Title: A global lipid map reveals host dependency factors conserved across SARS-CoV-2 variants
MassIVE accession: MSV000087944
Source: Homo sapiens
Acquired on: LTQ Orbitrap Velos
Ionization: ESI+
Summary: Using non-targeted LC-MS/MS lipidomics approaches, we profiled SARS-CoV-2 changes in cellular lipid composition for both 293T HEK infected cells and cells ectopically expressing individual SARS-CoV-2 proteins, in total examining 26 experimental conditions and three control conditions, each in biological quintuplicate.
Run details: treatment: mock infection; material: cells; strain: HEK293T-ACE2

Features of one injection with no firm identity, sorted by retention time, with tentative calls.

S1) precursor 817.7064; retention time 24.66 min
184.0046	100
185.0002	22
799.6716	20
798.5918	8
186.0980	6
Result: Best ion formula, uncertain: C47H96N2O6P+. What was isolated is the M+2 isotope of that ion.

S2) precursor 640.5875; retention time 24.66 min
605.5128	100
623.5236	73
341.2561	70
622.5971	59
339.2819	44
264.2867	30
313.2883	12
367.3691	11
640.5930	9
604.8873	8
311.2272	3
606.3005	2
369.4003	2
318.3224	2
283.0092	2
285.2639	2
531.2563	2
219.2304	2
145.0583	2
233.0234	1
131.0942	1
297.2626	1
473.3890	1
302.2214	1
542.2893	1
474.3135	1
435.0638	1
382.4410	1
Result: Ion formula C39H78NO5+; adduct and structure open. A better scan would help confirm this. Much of the strong signal is not assigned to this ion.

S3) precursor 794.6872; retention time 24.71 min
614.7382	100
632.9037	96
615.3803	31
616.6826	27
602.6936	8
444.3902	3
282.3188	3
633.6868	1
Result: Ion formula C48H92NO7+; adduct and structure open. A better scan would help confirm this. Much of the strong signal is not assigned to this ion.

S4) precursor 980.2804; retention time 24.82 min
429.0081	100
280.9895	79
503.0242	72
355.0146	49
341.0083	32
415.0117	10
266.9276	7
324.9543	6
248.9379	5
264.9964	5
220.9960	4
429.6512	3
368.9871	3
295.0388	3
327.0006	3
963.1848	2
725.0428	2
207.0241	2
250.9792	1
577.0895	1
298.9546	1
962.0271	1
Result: Reads as siloxane background ion. A better scan would help confirm this. Estimated probability 0.93.

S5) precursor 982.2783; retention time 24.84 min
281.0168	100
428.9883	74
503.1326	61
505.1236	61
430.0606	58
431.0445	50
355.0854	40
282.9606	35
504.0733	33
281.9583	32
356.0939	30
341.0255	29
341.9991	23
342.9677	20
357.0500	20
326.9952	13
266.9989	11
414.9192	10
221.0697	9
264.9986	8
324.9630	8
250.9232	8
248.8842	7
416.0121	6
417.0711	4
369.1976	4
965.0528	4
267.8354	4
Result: Reads as siloxane background ion. A better scan would help confirm this. Estimated probability 0.93.

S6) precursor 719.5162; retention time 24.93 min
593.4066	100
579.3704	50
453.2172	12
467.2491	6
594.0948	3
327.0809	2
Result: Best ion formula, uncertain: C46H72O4P+. A better scan would help confirm this.

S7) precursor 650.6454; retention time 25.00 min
632.6353	100	C42H82NO2+ loss of H2O
284.2955	38	C18H38NO+
266.2850	17	C18H36N+
302.3062	10	C18H40NO2+
614.6247	7	C42H80NO+ loss of 2 H2O
366.3735	4
650.6450	3	C42H84NO3+ precursor
131.0858	3
95.0857	2
349.3483	2
109.1014	2
97.1015	1
123.1170	1
254.2856	1
Result: A weak lead: Cer 42:1;O2, C42H83NO3, [M+H]+. Estimated probability 0.67.

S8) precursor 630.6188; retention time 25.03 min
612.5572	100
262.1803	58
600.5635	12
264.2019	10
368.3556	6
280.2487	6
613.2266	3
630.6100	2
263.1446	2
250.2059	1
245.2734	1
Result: Ion formula C42H80NO2+; adduct and structure open. A better scan would help confirm this. Much of the strong signal is not assigned to this ion.

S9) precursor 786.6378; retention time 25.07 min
392.2578	100	C19H39NO5P+
395.3041	35	C23H41NO4+•
768.6174	18
448.3258	11
364.2600	9
423.3380	5
294.2867	3
339.2932	2
420.2986	2
Result: A weak lead: PE O-40:2, C45H88NO7P, [M+H]+. A better scan would help confirm this. Estimated probability 0.56.

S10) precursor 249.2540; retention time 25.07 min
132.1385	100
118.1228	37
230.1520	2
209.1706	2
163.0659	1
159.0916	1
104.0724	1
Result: Small ions: 132.1385 C7H18NO+, 118.1228 C6H16NO+.

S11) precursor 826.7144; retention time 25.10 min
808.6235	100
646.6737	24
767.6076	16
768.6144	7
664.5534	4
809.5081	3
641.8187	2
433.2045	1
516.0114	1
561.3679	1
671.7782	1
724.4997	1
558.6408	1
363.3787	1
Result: Best ion formula, uncertain: C49H96NO8+. A better scan would help confirm this. Much of the strong signal is not assigned to this ion.

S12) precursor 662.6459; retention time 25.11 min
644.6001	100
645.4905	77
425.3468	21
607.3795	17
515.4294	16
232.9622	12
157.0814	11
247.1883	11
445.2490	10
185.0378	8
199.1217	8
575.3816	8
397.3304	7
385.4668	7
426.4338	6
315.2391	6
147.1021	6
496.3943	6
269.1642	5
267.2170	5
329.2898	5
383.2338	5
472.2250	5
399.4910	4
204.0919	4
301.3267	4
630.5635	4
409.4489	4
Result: Best ion formula, uncertain: C43H84NO3+. A better scan would help confirm this. Much of the strong signal is not assigned to this ion.

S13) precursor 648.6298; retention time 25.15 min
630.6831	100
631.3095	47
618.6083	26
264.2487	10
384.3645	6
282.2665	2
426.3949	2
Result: Ion formula C42H82NO3+; adduct and structure open. A better scan would help confirm this. Much of the strong signal is not assigned to this ion.

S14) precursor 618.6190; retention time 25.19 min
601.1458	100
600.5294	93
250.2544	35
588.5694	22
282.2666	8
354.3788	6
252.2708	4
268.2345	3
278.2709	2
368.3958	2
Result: Best ion formula, uncertain: C41H80NO2+. Much of the strong signal is not assigned to this ion.

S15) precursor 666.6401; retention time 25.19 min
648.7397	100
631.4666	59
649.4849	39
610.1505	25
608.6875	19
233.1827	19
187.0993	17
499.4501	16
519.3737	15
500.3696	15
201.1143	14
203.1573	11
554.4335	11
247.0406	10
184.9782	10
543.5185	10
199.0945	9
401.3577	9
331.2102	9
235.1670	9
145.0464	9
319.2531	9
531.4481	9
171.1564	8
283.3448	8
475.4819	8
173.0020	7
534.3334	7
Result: Best ion formula, uncertain: C42H84NO4+. Much of the strong signal is not assigned to this ion.

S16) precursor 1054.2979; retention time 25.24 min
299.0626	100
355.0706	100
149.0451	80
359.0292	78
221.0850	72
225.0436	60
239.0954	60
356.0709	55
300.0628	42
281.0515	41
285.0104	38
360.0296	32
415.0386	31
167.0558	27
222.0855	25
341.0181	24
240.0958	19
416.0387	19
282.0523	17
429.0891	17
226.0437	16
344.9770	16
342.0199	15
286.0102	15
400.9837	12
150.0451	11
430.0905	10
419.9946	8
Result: Small ions: 149.0451 C5H9O5+.

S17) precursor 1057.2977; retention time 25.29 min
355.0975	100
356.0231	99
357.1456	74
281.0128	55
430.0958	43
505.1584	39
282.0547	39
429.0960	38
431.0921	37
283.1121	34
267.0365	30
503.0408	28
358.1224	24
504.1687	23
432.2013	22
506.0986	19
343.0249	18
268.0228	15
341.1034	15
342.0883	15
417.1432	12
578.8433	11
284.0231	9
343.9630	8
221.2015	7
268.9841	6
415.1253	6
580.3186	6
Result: Reads as siloxane background ion. A better scan would help confirm this. Estimated probability 0.93.

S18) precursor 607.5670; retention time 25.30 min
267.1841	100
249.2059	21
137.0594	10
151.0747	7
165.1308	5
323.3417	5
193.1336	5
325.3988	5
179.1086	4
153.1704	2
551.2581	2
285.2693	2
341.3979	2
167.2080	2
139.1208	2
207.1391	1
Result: Ion formula C39H75O4+; adduct and structure open. A better scan would help confirm this. Much of the strong signal is not assigned to this ion.

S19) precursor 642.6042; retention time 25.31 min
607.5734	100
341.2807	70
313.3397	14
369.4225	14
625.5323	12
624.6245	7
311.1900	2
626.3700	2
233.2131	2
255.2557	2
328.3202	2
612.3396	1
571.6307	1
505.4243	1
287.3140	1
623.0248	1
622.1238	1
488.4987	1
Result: Best ion formula, uncertain: C39H80NO5+.
